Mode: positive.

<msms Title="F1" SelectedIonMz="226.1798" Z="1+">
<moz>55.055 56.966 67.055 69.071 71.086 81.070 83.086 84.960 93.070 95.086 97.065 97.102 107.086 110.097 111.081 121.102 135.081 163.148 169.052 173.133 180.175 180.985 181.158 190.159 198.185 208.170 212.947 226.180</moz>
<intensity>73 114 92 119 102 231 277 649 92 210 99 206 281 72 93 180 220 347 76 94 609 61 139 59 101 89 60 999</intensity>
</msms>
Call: Composition C13H24NO2+; not identified further. Estimated probability 0.99.
Annotated peaks: 55.055 C4H7+ | 67.055 C5H7+ | 69.071 C5H9+ | 71.086 C5H11+ | 81.070 C6H9+ | 83.086 C6H11+ | 93.070 C7H9+ | 95.086 C7H11+ | 97.065 C6H9O+ | 97.102 C7H13+ | 107.086 C8H11+ | 110.097 C7H12N+ | 111.081 C7H11O+ | 121.102 C9H13+ | 163.148 C12H19+ | 173.133 C13H17+ | 180.175 C12H22N+ | 181.158 C12H21O+ | 190.159 C13H20N+ | 198.185 C12H24NO+ | 208.170 C13H22NO+ | 226.180 C13H24NO2+ (precursor)

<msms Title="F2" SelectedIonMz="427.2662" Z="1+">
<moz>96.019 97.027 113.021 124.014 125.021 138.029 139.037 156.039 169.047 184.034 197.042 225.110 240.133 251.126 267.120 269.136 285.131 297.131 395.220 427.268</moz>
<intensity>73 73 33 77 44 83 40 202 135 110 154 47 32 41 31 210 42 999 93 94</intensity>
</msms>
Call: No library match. Tentative formulas, best first: C21H40NaO7+ (83% of fragment height).

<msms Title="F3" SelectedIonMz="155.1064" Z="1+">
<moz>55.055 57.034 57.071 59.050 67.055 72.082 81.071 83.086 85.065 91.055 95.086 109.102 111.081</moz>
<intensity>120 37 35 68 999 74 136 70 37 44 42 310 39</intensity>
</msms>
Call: Ion C9H15O2+, likely [M+H]+ of C9H14O2; structure open. Estimated probability 0.82.
Annotated peaks: 55.055 C4H7+ | 59.050 C3H7O+ | 67.055 C5H7+ | 81.071 C6H9+ | 83.086 C6H11+ | 91.055 C7H7+ | 95.086 C7H11+ | 109.102 C8H13+

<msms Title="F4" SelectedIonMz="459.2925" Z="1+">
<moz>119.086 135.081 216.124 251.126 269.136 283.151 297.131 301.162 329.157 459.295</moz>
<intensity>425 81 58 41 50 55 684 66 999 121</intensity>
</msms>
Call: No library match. Formula: undetermined. By mass alone: 135.081 C9H11O+, 119.086 C9H11+.

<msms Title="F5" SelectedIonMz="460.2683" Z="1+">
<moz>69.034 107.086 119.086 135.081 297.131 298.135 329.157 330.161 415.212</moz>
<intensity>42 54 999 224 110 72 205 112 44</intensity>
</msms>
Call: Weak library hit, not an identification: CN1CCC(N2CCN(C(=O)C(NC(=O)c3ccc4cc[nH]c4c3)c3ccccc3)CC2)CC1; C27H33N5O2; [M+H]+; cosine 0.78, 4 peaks. Formula: undetermined. By mass alone: 135.081 C9H11O+, 119.086 C9H11+, 107.086 C8H11+.

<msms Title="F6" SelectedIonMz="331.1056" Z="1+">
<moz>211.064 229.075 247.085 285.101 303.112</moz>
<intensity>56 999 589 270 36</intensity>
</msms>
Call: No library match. Tentative formulas, best first: C14H20ClN2O5+ (96% of fragment height). Mass differences fit CH2O2 to 285.101.

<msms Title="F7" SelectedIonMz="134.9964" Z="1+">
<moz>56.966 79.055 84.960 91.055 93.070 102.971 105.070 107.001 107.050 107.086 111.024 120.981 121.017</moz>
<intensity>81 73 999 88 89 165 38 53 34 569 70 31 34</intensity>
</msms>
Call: Likely inorganic or metal-containing ion. Estimated probability 0.80.

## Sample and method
Instrument: Q Exactive
Preparation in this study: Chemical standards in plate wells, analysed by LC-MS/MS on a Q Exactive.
Method: Q Exactive, re-run after instrument repair
Run type: standard
Material: chemical standards (plate 2)
Data set: MSMS-Chooser - GNPS00002 CORRECT
